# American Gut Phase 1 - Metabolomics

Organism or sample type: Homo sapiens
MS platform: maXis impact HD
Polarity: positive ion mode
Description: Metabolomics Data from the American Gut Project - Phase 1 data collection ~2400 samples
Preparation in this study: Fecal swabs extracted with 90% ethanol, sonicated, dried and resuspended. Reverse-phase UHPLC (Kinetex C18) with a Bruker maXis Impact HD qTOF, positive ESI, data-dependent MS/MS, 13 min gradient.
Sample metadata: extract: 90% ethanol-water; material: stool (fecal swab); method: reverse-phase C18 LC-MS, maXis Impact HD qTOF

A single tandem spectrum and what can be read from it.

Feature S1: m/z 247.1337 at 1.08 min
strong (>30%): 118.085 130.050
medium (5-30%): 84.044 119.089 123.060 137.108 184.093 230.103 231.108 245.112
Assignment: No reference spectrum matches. No formula scored well. Fragments with one fitting formula: 84.044 C4H6NO+.
